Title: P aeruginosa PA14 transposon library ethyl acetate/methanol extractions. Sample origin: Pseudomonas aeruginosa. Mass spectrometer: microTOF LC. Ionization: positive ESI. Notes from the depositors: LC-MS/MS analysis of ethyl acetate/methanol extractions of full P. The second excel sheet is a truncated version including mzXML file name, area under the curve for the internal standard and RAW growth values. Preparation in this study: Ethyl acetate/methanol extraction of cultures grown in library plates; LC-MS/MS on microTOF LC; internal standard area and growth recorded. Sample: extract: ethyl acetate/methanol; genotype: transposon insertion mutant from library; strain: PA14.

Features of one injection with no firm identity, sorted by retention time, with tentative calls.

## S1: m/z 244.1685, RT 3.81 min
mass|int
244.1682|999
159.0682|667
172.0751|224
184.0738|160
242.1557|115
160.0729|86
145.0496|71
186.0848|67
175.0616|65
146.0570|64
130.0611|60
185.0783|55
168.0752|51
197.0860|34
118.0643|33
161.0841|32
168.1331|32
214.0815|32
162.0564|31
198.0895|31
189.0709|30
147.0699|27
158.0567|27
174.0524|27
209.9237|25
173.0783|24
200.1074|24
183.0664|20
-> Likely HHQ, CCCCCCCc1cc(=O)c2ccccc2[nH]1 (C16H21NO, [M+H]+). Class: Quinolines and derivatives.
Fragment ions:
  118.0643 C8H8N+ (C8H14O lost)
  172.0751 C11H10NO+ (*CCc1cc(=O)c2ccccc2[nH]1)
  244.1682 precursor
Possible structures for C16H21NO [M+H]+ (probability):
  84% HHQ, CCCCCCCc1cc(=O)c2ccccc2[nH]1
  16% other

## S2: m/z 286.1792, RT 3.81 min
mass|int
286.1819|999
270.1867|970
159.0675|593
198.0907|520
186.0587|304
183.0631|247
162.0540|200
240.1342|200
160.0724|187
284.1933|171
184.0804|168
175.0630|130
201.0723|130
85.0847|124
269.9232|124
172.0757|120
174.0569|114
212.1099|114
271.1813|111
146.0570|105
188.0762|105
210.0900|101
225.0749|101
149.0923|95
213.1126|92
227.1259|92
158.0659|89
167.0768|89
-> Ion formula probably C18H24NO2+. A better scan would help confirm this.

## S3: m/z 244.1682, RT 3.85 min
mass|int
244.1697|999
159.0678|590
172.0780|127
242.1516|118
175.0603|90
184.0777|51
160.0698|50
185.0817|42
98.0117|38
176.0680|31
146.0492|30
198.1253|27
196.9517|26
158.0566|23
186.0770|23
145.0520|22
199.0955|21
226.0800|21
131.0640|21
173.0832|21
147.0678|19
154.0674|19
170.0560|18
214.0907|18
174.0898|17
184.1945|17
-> Likely HHQ, CCCCCCCc1cc(=O)c2ccccc2[nH]1 (C16H21NO, [M+H]+). Class: Quinolines and derivatives.
Fragment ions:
  198.1253 C14H16N+ (C2H6O lost)
  244.1697 precursor
Possible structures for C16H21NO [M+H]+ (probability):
  84% HHQ, CCCCCCCc1cc(=O)c2ccccc2[nH]1
  16% other

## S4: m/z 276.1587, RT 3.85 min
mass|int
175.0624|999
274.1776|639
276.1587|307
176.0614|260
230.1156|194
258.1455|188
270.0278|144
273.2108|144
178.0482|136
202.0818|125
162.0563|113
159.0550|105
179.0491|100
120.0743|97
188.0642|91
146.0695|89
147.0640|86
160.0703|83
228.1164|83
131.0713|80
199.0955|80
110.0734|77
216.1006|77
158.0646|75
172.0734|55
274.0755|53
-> Likely formula C16H21NO3 ([M+H]+, ion C16H22NO3+). A better scan would help confirm this.
Fragment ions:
  131.0713 C6H11O3+ (C10H11N lost)
  162.0563 C9H8NO2+ (C7H14O lost)
  178.0482 C9H8NO3+ (C7H14 lost)
  216.1006 C13H14NO2+ (C3H8O lost)
  230.1156 C14H16NO2+ (C2H6O lost)
  276.1587 precursor
Possible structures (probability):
  11% 2-heptyl-1,3-dihydroxyquinolin-4-one, CCCCCCCc1c(O)c(=O)c2ccccc2n1O as [M+H]+
  9% 1-hydroxy-2-(7-hydroxyheptyl)quinolin-1-ium-4-ol, OCCCCCCCc1cc(O)c2ccccc2[n+]1O as [M+H]+
  9% 3-hydroxy-2-(7-hydroxyheptyl)-1H-quinolin-4-one, OCCCCCCCc1nc2ccccc2c(O)c1O as [M+H]+ (in silico)
  71% other

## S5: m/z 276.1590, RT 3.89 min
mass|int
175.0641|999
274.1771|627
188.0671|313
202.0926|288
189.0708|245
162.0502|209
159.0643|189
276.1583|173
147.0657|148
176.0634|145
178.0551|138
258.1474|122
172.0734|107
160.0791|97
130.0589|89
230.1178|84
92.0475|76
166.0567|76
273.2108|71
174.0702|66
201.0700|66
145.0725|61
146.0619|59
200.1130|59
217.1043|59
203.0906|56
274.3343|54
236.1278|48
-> Ion formula probably C16H22NO3+. Much of the strong signal is not assigned to this ion.

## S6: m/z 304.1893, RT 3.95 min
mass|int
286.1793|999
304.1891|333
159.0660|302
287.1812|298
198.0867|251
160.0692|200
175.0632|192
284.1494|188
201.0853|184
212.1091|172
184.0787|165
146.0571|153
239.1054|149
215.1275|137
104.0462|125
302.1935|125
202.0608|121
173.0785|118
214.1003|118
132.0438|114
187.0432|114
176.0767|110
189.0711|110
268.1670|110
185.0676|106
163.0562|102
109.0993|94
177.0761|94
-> Ion formula probably C18H26NO3+. Much of the strong signal is not assigned to this ion.

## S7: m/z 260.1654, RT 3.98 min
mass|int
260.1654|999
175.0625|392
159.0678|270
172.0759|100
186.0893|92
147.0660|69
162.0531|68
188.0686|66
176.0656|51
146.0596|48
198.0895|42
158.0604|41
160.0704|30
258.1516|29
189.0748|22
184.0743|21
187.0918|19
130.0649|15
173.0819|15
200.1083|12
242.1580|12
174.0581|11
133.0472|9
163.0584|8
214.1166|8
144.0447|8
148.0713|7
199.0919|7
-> Likely calcium adduct ion: CaC15H26N+.

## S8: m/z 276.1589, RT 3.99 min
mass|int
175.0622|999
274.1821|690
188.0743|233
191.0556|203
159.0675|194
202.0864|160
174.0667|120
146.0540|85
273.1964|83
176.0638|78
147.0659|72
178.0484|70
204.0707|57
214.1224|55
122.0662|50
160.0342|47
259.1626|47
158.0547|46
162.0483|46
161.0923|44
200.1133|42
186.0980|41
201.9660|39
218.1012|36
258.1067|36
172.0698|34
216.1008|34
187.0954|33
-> Ion formula probably C16H22NO3+.
Fragment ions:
  178.0484 C9H8NO3+ (C7H14 lost)
  202.0864 C12H12NO2+ (C4H10O lost)
  214.1224 C14H16NO+ (C2H6O2 lost)

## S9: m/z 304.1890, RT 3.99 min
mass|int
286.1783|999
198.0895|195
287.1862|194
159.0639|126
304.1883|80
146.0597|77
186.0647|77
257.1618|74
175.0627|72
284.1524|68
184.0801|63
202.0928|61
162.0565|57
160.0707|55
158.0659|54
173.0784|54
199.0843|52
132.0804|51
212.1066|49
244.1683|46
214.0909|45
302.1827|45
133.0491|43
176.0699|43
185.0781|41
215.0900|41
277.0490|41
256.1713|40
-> Ion formula probably C18H26NO3+. A better scan would help confirm this.
Fragment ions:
  132.0804 C9H10N+ (C9H16O3 lost)
  146.0597 C9H8NO+ (C9H18O2 lost)
  162.0565 C9H8NO2+ (C9H18O lost)
  176.0699 C10H10NO2+ (C8H16O lost)
  244.1683 C16H22NO+ (C2H4O2 lost)
  256.1713 C17H22NO+ (CH4O2 lost)
  286.1783 C18H24NO2+ (H2O lost)

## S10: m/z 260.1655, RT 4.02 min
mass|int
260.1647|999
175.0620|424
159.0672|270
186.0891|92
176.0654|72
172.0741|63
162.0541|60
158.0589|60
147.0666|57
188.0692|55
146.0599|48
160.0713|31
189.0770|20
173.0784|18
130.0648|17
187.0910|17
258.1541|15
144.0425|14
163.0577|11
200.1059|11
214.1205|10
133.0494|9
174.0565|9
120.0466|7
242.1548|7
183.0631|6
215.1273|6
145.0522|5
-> Likely calcium adduct ion: CaC15H26N+.

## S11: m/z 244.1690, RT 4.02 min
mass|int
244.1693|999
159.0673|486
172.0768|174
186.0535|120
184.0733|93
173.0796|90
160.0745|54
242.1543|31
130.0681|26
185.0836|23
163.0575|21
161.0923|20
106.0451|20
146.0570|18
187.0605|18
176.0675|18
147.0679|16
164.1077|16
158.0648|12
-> Likely HHQ, CCCCCCCc1cc(=O)c2ccccc2[nH]1 (C16H21NO, [M+H]+). Class: Quinolines and derivatives.
Fragment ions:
  160.0745 C10H10NO+ (*Cc1cc(=O)c2ccccc2[nH]1)
  172.0768 C11H10NO+ (*CCc1cc(=O)c2ccccc2[nH]1)
  244.1693 precursor
Possible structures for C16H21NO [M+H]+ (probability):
  84% HHQ, CCCCCCCc1cc(=O)c2ccccc2[nH]1
  16% other

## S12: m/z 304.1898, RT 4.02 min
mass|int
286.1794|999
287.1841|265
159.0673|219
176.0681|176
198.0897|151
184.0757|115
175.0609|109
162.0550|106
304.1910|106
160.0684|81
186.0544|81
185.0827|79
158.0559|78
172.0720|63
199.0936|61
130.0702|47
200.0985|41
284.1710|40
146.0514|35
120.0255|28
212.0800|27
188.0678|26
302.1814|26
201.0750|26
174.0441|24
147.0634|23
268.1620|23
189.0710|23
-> Ion formula probably C18H26NO3+.
Fragment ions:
  162.0550 C9H8NO2+ (C9H18O lost)
  286.1794 C18H24NO2+ (H2O lost)
  304.1910 precursor

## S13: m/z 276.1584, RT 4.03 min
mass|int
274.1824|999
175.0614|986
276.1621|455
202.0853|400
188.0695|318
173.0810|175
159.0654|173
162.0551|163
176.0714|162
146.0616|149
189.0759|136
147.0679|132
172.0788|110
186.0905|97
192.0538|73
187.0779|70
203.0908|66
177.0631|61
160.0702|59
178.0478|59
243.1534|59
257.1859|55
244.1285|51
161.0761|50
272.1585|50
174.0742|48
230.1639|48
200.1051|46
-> Likely formula C16H21NO3 ([M+H]+, ion C16H22NO3+). Class: Quinolines and derivatives.
Fragment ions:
  146.0616 C9H8NO+ (C7H14O2 lost)
  162.0551 C9H8NO2+ (C7H14O lost)
  176.0714 C10H10NO2+ (C6H12O lost)
  178.0478 C9H8NO3+ (C7H14 lost)
  186.0905 C12H12NO+ (C4H10O2 lost)
  188.0695 C11H10NO2+ (C5H12O lost)
  200.1051 C13H14NO+ (C3H8O2 lost)
  202.0853 C12H12NO2+ (C4H10O lost)
  276.1621 precursor
Possible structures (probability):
  14% 2-heptyl-1,3-dihydroxyquinolin-4-one, CCCCCCCc1c(O)c(=O)c2ccccc2n1O as [M+H]+
  11% 1-hydroxy-2-(7-hydroxyheptyl)quinolin-1-ium-4-ol, OCCCCCCCc1cc(O)c2ccccc2[n+]1O as [M+H]+
  11% 3-hydroxy-2-(7-hydroxyheptyl)-1H-quinolin-4-one, OCCCCCCCc1nc2ccccc2c(O)c1O as [M+H]+ (in silico)
  64% other

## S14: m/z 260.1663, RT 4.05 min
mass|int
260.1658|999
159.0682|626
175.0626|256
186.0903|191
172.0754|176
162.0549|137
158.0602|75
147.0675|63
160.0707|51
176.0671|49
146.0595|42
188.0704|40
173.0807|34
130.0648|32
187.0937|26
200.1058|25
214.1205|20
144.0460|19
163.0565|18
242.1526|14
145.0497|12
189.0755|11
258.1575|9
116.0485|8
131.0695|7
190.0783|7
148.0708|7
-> Likely calcium adduct ion: CaC15H26N+.

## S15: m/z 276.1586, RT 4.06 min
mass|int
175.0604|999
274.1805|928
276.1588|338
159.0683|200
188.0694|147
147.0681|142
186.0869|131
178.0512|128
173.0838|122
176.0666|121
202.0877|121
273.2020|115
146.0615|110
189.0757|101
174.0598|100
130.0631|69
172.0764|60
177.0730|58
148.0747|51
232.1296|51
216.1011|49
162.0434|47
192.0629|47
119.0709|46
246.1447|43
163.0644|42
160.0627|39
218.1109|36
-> Composition C16H22NO3+; not identified further. Much of the strong signal is not assigned to this ion.

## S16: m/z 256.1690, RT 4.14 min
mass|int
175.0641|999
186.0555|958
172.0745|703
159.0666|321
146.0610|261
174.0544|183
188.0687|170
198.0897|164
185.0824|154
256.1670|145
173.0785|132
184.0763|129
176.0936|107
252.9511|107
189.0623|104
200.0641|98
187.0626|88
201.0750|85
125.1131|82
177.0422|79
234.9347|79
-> Composition C17H22NO+; not identified further. May be an in-source fragment. Much of the strong signal is not assigned to this ion.

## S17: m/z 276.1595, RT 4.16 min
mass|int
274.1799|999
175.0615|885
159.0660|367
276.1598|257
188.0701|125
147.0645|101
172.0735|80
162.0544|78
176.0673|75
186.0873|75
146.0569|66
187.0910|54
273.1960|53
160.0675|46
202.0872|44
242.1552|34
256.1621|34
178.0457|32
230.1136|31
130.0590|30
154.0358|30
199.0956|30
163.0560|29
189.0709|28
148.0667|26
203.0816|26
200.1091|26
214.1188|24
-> Composition C16H22NO3+; not identified further. Class: Quinolines and derivatives.
Fragment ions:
  162.0544 C9H8NO2+ (C7H14O lost)
  188.0701 C11H10NO2+ (C5H12O lost)
  202.0872 C12H12NO2+ (C4H10O lost)
  276.1598 precursor
Possible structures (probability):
  30% 1-hydroxy-2-(7-hydroxyheptyl)quinolin-1-ium-4-ol, OCCCCCCCc1cc(O)c2ccccc2[n+]1O as [M+H]+
  12% 2-heptyl-1,3-dihydroxyquinolin-4-one, CCCCCCCc1c(O)c(=O)c2ccccc2n1O as [M+H]+
  6% 3-hydroxy-2-(7-hydroxyheptyl)-1H-quinolin-4-one, OCCCCCCCc1nc2ccccc2c(O)c1O as [M+H]+ (in silico)
  52% other

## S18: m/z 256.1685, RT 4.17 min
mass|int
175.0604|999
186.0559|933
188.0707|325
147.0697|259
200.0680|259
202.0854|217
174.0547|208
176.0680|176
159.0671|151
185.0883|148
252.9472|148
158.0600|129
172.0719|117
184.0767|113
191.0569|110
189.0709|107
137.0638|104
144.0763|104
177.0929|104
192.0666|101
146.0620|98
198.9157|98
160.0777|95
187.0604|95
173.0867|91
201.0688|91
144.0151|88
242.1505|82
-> Ion formula probably C17H22NO+. May be an in-source fragment. Much of the strong signal is not assigned to this ion.

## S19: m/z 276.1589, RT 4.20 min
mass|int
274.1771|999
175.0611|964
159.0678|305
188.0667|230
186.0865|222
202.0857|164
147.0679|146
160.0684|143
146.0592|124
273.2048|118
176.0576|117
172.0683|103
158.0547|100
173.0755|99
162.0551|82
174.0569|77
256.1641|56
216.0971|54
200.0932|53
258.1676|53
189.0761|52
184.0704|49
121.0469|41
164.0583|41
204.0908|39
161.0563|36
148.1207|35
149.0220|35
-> Composition C16H22NO3+; not identified further.
